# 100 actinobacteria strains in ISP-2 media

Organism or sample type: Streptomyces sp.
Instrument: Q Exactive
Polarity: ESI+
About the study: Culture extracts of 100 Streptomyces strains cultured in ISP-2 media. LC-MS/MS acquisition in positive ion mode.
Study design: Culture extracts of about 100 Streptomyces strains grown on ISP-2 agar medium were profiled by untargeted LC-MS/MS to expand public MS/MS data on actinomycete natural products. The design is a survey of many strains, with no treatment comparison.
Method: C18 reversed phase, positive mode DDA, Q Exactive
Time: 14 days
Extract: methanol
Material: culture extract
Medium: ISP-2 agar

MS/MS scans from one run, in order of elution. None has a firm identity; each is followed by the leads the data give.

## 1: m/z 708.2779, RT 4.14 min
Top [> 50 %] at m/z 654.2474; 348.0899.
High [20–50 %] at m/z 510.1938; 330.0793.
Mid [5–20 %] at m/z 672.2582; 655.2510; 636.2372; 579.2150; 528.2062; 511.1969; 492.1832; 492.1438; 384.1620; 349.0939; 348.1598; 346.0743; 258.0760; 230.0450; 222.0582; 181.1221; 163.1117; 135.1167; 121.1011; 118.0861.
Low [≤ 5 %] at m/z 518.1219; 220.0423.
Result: Mass differences fit 2 H2O to 672.2582, 3 H2O to 654.2474. Small ions: 163.1117 C11H15O+, 135.1167 C10H15+, 121.1011 C9H13+, 118.0861 C5H12NO2+. Formula candidates: C39H43NNaO10+ (100% of fragment height).

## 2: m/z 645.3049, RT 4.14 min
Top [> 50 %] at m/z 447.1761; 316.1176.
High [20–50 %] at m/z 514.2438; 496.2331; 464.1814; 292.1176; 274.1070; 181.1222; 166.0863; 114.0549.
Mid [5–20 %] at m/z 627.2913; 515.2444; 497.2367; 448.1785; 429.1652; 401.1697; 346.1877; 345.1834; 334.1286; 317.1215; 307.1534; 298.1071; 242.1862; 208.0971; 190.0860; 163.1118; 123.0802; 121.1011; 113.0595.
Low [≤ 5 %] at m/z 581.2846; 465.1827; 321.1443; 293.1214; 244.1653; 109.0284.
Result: Small ions: 166.0863 C9H12NO2+, 163.1118 C11H15O+, 123.0802 C8H11O+, 121.1011 C9H13+, 114.0549 C5H8NO2+, 113.0595 C6H9O2+.

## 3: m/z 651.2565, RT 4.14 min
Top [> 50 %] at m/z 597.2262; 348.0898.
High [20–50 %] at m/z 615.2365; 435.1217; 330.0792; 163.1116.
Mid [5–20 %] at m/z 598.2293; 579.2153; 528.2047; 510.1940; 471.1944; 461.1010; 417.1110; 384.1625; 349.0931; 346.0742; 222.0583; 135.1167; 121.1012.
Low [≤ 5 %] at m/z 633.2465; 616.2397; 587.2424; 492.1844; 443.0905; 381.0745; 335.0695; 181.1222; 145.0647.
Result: Ion formula probably C31H43N2O11S+. This ion alone may not settle the call. Estimated probability 0.82.
Peak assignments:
- 121.1012: C9H13+
- 135.1167: C10H15+
- 145.0647: C10H9O+
- 163.1116: C11H15O+
- 181.1222: C11H17O2+
- 222.0583: C11H12NO2S+
- 330.0792: C17H16NO4S+
- 346.0742: C17H16NO5S+
- 348.0898: C17H18NO5S+
- 381.0745: C16H17N2O7S+
- 384.1625: C22H26NO3S+
- 417.1110: C20H21N2O6S+
- 435.1217: C20H23N2O7S+
- 461.1010: C21H21N2O8S+
- 471.1944: C25H31N2O5S+
- 492.1844: C28H30NO5S+
- 510.1940: C28H32NO6S+
- 528.2047: C28H34NO7S+
- 579.2153: C31H35N2O7S+ (loss of H8O4)
- 587.2424: C30H39N2O8S+ (loss of CH2O2 + H2O)
- 597.2262: C31H37N2O8S+ (loss of 3 H2O)
- 615.2365: C31H39N2O9S+ (loss of 2 H2O)
- 633.2465: C31H41N2O10S+ (loss of H2O)
